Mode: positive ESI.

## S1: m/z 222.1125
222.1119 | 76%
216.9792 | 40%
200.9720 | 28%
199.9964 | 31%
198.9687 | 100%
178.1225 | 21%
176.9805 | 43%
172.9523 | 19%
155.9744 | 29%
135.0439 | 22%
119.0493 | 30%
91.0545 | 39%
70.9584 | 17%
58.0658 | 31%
Best ion formula, uncertain: C12H16NO3+. The call may need more than this one scan. It comes off at 7.5 min.

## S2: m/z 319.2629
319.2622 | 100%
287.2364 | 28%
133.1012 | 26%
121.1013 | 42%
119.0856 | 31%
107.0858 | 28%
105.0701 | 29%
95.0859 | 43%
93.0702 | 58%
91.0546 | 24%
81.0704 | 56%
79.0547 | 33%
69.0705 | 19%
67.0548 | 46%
Tentatively the lipid FA 20:3;O methyl ester (C21H36O3, [M+H-H2O]+). It comes off at 7.5 min.
Peak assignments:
- 67.0548: C5H7+
- 69.0705: C5H9+
- 79.0547: C6H7+
- 81.0704: C6H9+
- 91.0546: C7H7+
- 93.0702: C7H9+
- 95.0859: C7H11+
- 105.0701: C8H9+
- 107.0858: C8H11+
- 119.0856: C9H11+
- 121.1013: C9H13+ loss of C12H22O2
- 133.1012: C10H13+ loss of C11H22O2
- 287.2364: C20H31O+ loss of CH4O
- 319.2622: C21H35O2+ (precursor)

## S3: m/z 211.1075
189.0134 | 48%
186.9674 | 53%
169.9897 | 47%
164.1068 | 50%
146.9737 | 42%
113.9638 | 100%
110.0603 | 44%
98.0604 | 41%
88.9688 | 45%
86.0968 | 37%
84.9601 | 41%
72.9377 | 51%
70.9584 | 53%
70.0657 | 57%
Best ion formula, uncertain: C10H15N2O3+. It comes off at 6.3 min.

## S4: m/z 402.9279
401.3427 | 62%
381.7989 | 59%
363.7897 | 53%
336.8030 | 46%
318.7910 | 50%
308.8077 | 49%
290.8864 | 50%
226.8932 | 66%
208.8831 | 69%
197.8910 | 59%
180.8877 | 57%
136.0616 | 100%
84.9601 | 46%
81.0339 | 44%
Likely inorganic or metal-containing ion. It comes off at 6.3 min.

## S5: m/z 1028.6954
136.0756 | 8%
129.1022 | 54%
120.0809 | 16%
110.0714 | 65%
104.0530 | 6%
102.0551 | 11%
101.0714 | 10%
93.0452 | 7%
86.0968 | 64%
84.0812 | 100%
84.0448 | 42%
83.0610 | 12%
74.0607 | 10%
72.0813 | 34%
By mass alone: 120.0809 C8H10N+, 110.0714 C5H8N3+, 102.0551 C4H8NO2+, 101.0714 C4H9N2O+, 93.0452 C5H5N2+, 86.0968 C5H12N+, 84.0812 C5H10N+, 84.0448 C4H6NO+, 83.0610 C4H7N2+, 74.0607 C3H8NO+, 72.0813 C4H10N+. Commonly read as 120.0809 (phenylalanine immonium), 110.0714 (histidine immonium), 86.0968 (leucine or isoleucine immonium), though other structures fit. Formula: undetermined. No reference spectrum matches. It comes off at 6.2 min.

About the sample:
Organism: Mus musculus
Acquired on: Q Exactive Plus
Run details: treatment: infected, vehicle (water); time: 17 days after infection; health: acute Chagas disease; strain: C3H/HeJ; method: C8 column, positive mode, Q Exactive Plus; material: liver
Title: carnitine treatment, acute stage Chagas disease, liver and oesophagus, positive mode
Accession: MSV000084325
